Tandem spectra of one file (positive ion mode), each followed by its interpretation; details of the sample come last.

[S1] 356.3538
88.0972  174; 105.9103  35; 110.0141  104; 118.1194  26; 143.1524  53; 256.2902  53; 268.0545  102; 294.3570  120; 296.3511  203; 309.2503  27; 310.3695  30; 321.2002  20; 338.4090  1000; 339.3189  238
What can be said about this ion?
Best ion formula, uncertain: C22H46NO2+. Some main peaks are unassigned, so the spectrum may be mixed. It comes off at 21.5 min.

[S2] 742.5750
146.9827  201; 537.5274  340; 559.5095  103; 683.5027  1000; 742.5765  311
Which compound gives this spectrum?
Likely formula C40H82NO7P ([M+Na]+, ion C40H82NNaO7P+). It comes off at 21.7 min.
Annotated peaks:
- 742.5765: C40H82NNaO7P+ precursor
- 683.5027: C37H73NaO7P+
- 559.5095: C35H68NaO3+
- 537.5274: C35H69O3+
- 146.9827: C2H5NaO4P+

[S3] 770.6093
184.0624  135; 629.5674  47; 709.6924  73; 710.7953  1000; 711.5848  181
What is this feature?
Best ion formula, uncertain: C42H86NNaO7P+. A better scan would help confirm this. Some main peaks are unassigned, so the spectrum may be mixed. It comes off at 21.8 min.

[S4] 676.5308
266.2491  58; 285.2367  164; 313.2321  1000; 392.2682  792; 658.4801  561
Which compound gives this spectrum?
Best ion formula, uncertain: C37H75NO7P+. It comes off at 21.9 min.

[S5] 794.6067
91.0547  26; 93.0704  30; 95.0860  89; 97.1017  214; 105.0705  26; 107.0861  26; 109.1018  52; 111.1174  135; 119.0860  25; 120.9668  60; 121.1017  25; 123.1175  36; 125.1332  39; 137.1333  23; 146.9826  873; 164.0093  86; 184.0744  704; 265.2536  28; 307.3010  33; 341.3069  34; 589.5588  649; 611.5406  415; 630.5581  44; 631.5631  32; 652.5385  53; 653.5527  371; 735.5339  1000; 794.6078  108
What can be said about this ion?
A weak lead: PC O-36:2, C44H86NO7P, [M+Na]+. It comes off at 21.9 min.
Annotated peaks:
- 794.6078: C44H86NNaO7P+ precursor
- 735.5339: C41H77NaO7P+
- 611.5406: C39H72NaO3+
- 589.5588: C39H73O3+
- 164.0093: C2H8NNaO4P+
- 146.9826: C2H5NaO4P+
- 111.1174: C8H15+
- 109.1018: C8H13+
- 97.1017: C7H13+
- 95.0860: C7H11+

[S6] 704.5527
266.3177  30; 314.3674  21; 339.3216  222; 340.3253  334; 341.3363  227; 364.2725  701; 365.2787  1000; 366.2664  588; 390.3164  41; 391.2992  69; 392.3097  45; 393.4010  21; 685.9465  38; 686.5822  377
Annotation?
Best ion formula, uncertain: C39H77NO7P+. What was isolated is the M+2 isotope of that ion. It comes off at 21.9 min.

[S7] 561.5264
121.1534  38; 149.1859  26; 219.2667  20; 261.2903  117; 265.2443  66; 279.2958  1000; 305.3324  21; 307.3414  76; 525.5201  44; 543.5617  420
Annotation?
Best ion formula, uncertain: C37H69O3+. A better scan would help confirm this. Some main peaks are unassigned, so the spectrum may be mixed. It comes off at 22.0 min.

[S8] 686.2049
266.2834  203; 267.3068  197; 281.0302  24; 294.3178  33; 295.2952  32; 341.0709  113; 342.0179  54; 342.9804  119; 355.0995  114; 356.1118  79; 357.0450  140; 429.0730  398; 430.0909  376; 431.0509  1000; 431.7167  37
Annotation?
Reads as siloxane background ion. A better scan would help confirm this. It comes off at 22.0 min.

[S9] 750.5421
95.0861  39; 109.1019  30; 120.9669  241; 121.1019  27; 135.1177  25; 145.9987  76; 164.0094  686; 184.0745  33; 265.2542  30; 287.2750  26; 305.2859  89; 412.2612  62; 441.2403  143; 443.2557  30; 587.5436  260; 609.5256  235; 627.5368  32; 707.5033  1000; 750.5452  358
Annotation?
A weak lead: PE O-36:3, C41H78NO7P, [M+Na]+. Another ion of the same compound would help confirm this. It comes off at 22.1 min.
Annotated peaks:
- 750.5452: C41H78NNaO7P+ precursor
- 707.5033: C39H73NaO7P+
- 587.5436: C39H71O3+
- 441.2403: C21H39NaO6P+
- 412.2612: C20H40NNaO4P+
- 305.2859: C21H37O+
- 164.0094: C2H8NNaO4P+
- 145.9987: C2H6NNaO3P+

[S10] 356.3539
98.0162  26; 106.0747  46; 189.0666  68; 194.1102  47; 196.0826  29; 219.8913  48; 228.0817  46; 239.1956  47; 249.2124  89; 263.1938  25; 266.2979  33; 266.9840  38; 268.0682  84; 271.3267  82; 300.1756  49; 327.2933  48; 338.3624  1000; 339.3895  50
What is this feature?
Best ion formula, uncertain: C22H46NO2+. Some main peaks are unassigned, so the spectrum may be mixed. It comes off at 22.1 min.

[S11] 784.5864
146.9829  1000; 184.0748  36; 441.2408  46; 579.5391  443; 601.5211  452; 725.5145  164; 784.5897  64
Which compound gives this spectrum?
Best ion formula, uncertain: C42H84NNaO8P+. Class: Glycerophospholipids. It comes off at 22.2 min.
Annotated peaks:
- 784.5897: C42H84NNaO8P+ precursor
- 725.5145: C39H75NaO8P+
- 579.5391: C37H71O4+
- 441.2408: C21H39NaO6P+
- 146.9829: C2H5NaO4P+

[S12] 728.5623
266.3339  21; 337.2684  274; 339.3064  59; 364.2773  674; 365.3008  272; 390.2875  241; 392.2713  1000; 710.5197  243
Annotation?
Best ion formula, uncertain: C41H79NO7P+. It comes off at 22.3 min.
Annotated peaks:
- 339.3064: C25H39+

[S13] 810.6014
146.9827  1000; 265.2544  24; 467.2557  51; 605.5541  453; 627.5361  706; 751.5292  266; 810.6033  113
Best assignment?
Best ion formula, uncertain: C44H86NNaO8P+. A better scan would help confirm this. It comes off at 22.3 min.
Annotated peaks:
- 810.6033: C44H86NNaO8P+ precursor
- 751.5292: C41H77NaO8P+
- 627.5361: C39H72NaO4+
- 605.5541: C39H73O4+
- 467.2557: C23H41NaO6P+
- 146.9827: C2H5NaO4P+

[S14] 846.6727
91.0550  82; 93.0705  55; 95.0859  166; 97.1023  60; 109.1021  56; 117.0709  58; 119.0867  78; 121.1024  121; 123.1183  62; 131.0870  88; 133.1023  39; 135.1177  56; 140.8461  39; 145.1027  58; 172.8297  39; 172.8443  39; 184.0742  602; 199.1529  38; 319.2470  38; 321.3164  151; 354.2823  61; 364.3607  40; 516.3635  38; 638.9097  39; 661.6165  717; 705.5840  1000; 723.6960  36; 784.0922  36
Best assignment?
By mass alone: 135.1177 C10H15+, 121.1024 C9H13+, 119.0867 C9H11+, 117.0709 C9H9+, 109.1021 C8H13+, 97.1023 C7H13+, 95.0859 C7H11+, 93.0705 C7H9+, 91.0550 C7H7+. It comes off at 22.3 min.

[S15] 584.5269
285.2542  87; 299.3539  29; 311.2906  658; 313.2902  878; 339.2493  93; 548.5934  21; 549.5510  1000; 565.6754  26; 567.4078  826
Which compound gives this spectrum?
Best ion formula, uncertain: C35H70NO5+. A better scan would help confirm this. Some main peaks are unassigned, so the spectrum may be mixed. It comes off at 22.4 min.

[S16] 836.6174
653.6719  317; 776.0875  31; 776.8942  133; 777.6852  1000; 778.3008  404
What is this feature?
Best ion formula, uncertain: C46H88NNaO8P+. A better scan would help confirm this. Some main peaks are unassigned, so the spectrum may be mixed. It comes off at 22.4 min.

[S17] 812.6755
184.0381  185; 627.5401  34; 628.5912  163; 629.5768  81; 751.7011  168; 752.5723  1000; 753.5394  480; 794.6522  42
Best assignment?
Best ion formula, uncertain: C47H92N2O6P+. What was isolated is the M+1 isotope of that ion. It comes off at 22.4 min.

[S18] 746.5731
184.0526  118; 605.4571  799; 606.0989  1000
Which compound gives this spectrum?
Best ion formula, uncertain: C41H81NO8P+. Some main peaks are unassigned, so the spectrum may be mixed. It comes off at 22.4 min.

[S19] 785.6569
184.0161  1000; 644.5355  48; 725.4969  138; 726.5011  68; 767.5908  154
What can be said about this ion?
Likely formula C45H89N2O6P ([M+H]+, ion C45H90N2O6P+). It comes off at 22.5 min.
Annotated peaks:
- 184.0161: C7H7NO3P+

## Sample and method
Sample origin: Homo sapiens
Mass spectrometer: LTQ Orbitrap Velos
Preparation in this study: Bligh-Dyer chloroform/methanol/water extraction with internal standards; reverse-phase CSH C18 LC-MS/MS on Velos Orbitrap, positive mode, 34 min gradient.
Sample: strain: HEK293T; time: 48 h; treatment: viral protein NSP8 plasmid; material: cells
Project: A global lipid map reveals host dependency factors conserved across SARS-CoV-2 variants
